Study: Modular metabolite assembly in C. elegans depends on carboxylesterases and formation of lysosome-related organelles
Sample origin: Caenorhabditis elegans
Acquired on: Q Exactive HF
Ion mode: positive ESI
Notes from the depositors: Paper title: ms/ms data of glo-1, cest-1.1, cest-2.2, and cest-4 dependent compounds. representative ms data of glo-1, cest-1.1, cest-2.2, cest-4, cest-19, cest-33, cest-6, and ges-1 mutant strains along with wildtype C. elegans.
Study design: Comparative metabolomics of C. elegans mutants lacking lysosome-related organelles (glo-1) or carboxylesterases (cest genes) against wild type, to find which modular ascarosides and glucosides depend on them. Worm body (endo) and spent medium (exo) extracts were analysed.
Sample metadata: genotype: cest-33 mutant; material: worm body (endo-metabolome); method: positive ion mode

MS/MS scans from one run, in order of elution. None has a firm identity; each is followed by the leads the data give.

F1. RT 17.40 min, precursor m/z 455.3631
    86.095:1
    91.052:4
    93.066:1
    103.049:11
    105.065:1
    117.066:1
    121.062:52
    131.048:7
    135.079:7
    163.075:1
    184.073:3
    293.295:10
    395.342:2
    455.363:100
Tentative composition C29H47N2O2+.

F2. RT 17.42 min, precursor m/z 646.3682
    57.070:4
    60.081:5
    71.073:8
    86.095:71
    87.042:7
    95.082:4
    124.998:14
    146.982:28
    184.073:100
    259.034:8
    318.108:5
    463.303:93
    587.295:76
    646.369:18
Tentative composition C30H58NNaO10P+.
Peak formulas, by exact mass: 60.081 C3H10N+ | 86.095 C5H12N+ | 146.982 C2H5NaO4P+ | 463.303 C27H43O6+ | 646.369 precursor

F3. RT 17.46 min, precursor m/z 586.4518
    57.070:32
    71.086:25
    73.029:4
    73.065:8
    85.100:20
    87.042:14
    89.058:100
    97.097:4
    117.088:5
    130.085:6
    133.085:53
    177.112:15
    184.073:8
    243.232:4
The ion is C29H64NO10+. Likely class: Organooxygen compounds.
Peak formulas, by exact mass: 57.070 C4H9+ | 71.086 C5H11+ | 73.065 C4H9O+ | 85.100 C6H13+ | 133.085 C6H13O3+ | 177.112 C8H17O4+

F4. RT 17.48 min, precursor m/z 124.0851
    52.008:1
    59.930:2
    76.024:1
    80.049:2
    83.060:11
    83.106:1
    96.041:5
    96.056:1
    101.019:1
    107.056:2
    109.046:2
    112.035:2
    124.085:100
Small ions: 83.060 C4H7N2+, 80.049 C5H6N+. No formula scored well. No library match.

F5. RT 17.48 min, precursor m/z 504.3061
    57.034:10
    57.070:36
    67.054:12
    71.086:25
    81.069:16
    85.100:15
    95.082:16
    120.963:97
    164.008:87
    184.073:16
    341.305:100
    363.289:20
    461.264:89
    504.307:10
The ion is C23H48NNaO7P+.

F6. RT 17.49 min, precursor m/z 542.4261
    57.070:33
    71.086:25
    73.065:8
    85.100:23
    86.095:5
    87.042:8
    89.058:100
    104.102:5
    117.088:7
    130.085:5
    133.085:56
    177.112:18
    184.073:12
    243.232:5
Tentative composition C27H60NO9+. The call may need more than this one scan.
Peak formulas, by exact mass: 57.070 C4H9+ | 71.086 C5H11+ | 73.065 C4H9O+ | 85.100 C6H13+ | 133.085 C6H13O3+ | 177.112 C8H17O4+
Chance of each structure for C27H56O9 [M+NH4]+: 0.30 CCCCCCCCCCCOCCOCCOCCOCCOCCOCCOCCOCCO | 0.70 none of these

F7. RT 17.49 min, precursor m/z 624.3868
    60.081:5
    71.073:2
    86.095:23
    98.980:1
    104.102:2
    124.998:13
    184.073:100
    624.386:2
Tentatively the lipid PC 22:1;O2 (C30H58NO10P, [M+H]+).
Peak formulas, by exact mass: 60.081 C3H10N+ | 86.095 C5H12N+ | 184.073 C5H15NO4P+ | 624.386 precursor

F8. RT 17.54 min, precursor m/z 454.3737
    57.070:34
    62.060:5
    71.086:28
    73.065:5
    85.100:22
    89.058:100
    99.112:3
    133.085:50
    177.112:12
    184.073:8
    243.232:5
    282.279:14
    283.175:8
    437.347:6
Tentative composition C23H52NO7+. The call may need more than this one scan.
Peak formulas, by exact mass: 57.070 C4H9+ | 71.086 C5H11+ | 73.065 C4H9O+ | 85.100 C6H13+ | 133.085 C6H13O3+ | 177.112 C8H17O4+

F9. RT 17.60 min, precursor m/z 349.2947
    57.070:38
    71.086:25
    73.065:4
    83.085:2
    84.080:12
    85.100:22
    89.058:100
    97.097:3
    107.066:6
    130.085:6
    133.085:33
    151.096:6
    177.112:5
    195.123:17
Small ions: 133.085 C6H13O3+, 130.085 C6H12NO2+, 71.086 C5H11+. Possible markers: 133.085 (polyethylene glycol unit). No formula scored well. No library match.

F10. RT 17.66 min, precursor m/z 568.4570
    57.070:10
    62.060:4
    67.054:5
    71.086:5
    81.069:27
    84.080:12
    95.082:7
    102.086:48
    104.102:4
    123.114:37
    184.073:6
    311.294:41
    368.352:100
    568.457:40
Likely formula C33H61NO6 ([M+H]+, ion C33H62NO6+).

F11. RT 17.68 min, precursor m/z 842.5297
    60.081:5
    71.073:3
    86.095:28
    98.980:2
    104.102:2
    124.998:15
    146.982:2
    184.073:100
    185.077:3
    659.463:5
Tentative composition C46H78NNaO9P+. Another ion of the same compound would help confirm this.
Peak formulas, by exact mass: 60.081 C3H10N+ | 86.095 C5H12N+

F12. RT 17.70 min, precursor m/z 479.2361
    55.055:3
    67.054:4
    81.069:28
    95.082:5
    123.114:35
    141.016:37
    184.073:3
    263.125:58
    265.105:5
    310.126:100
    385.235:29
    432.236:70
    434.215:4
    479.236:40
Likely formula C22H36N2O8 ([M+Na]+, ion C22H36N2NaO8+).

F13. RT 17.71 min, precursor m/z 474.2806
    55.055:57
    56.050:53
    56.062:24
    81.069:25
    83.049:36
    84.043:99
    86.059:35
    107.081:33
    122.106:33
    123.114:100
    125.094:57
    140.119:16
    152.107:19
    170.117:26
Likely formula C22H36N2O8 ([M+NH4]+, ion C22H40N3O8+). Another ion of the same compound would help confirm this.
Peak formulas, by exact mass: 55.055 C4H7+ | 56.050 C3H6N+ | 81.069 C6H9+ | 83.049 C5H7O+ | 84.043 C4H6NO+ | 86.059 C4H8NO+ | 107.081 C3H11N2O2+ | 152.107 C9H14NO+ | 170.117 C9H16NO2+

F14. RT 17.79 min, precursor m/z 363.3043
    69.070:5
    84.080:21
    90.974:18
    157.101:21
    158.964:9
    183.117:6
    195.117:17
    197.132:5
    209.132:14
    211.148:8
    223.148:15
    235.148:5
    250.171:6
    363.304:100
No formula scored well. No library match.

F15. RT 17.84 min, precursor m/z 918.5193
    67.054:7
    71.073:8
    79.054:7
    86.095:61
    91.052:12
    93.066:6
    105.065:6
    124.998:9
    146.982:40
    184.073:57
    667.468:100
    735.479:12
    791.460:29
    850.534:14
Small ions: 105.065 C3H9N2O2+, 79.054 C6H7+. No formula scored well. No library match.

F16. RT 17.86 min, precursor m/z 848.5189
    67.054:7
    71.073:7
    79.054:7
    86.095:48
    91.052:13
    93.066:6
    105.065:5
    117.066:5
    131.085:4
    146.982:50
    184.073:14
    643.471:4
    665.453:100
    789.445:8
Likely formula C48H76NO8P ([M+Na]+, ion C48H76NNaO8P+). Likely class: Glycerophospholipids.
Peak formulas, by exact mass: 67.054 C5H7+ | 79.054 C6H7+ | 86.095 C5H12N+ | 131.085 C10H11+ | 146.982 C2H5NaO4P+ | 665.453 C45H61O4+ | 789.445 C45H67NaO8P+

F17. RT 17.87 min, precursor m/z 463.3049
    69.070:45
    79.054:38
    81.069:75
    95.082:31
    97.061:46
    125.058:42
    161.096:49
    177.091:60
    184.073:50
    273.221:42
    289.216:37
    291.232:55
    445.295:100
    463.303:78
Small ions: 81.069 C6H9+, 79.054 C6H7+. No formula scored well. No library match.

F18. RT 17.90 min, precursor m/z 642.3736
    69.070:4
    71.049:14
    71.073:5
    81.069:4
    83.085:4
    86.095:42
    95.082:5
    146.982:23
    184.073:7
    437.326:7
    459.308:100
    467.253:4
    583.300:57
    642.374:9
Tentative composition C31H58NNaO9P+.
Peak formulas, by exact mass: 71.049 C4H7O+ | 86.095 C5H12N+ | 146.982 C2H5NaO4P+ | 459.308 C28H43O5+ | 642.374 precursor

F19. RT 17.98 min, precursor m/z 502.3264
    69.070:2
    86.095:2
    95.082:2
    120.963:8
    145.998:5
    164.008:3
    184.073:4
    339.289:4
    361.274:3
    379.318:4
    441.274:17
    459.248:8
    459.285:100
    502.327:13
The ion is C24H50NNaO6P+.

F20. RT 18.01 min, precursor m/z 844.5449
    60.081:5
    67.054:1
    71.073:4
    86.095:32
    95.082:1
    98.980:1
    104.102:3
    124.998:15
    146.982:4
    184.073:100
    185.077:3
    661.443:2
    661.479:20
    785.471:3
Tentative composition C46H80NNaO9P+.
Peak formulas, by exact mass: 60.081 C3H10N+ | 86.095 C5H12N+

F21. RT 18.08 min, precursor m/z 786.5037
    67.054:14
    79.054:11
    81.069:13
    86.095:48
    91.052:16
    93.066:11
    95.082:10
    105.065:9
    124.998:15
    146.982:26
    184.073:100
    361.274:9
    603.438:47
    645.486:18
Tentative composition C43H74NNaO8P+. Likely class: Glycerophospholipids.
Peak formulas, by exact mass: 67.054 C5H7+ | 79.054 C6H7+ | 81.069 C6H9+ | 86.095 C5H12N+ | 146.982 C2H5NaO4P+ | 603.438 C40H59O4+ | 645.486 C39H68NO4P+•

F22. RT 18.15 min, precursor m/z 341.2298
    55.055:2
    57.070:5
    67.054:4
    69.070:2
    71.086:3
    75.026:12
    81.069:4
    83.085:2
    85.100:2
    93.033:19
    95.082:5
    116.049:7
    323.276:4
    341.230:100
Small ions: 116.049 C8H6N+, 93.033 C6H5O+, 83.085 C6H11+, 81.069 C6H9+. No formula scored well. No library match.

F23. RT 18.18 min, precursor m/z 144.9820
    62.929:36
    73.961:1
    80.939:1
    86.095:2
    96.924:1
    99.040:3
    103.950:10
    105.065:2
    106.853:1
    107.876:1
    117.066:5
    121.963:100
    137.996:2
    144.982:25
Reads as inorganic or metal-containing ion. A better scan would help confirm this.

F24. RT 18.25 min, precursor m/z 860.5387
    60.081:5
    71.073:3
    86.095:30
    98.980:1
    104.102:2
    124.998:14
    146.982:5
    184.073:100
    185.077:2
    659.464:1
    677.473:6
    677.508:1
Tentative composition C46H80NNaO10P+. Another ion of the same compound would help confirm this.
Peak formulas, by exact mass: 60.081 C3H10N+ | 86.095 C5H12N+ | 146.982 C2H5NaO4P+

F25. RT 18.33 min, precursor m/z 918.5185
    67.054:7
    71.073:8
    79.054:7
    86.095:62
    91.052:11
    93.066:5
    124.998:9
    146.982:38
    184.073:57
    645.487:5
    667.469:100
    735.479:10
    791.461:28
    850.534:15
Small ions: 79.054 C6H7+. No formula scored well. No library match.

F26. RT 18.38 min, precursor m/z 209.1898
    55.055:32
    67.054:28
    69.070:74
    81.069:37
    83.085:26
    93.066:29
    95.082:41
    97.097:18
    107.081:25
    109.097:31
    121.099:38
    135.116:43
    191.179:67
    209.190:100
Likely formula C14H26O2 ([M+H-H2O]+, ion C14H25O+). Likely class: Fatty Acyls.
Peak formulas, by exact mass: 55.055 C4H7+ | 67.054 C5H7+ | 69.070 C5H9+ | 81.069 C6H9+ | 83.085 C6H11+ | 135.116 C10H15+ | 191.179 C14H23+ | 209.190 precursor

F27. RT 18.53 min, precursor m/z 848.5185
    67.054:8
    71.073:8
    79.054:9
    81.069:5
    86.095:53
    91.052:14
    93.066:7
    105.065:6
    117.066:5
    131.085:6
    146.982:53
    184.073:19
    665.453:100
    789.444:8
Likely formula C48H76NO8P ([M+Na]+, ion C48H76NNaO8P+). Likely class: Glycerophospholipids.
Peak formulas, by exact mass: 67.054 C5H7+ | 79.054 C6H7+ | 81.069 C6H9+ | 86.095 C5H12N+ | 131.085 C10H11+ | 146.982 C2H5NaO4P+ | 665.453 C45H61O4+ | 789.444 C45H67NaO8P+

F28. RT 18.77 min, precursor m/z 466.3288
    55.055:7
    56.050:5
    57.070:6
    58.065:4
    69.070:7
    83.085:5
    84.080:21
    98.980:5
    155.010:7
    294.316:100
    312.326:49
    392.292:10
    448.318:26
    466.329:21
The ion is C23H49NO6P+.

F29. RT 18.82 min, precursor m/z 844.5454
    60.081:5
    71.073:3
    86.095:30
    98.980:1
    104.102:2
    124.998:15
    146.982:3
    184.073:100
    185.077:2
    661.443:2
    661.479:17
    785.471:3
Tentative composition C46H80NNaO9P+.
Peak formulas, by exact mass: 60.081 C3H10N+ | 86.095 C5H12N+ | 661.479 C43H65O5+
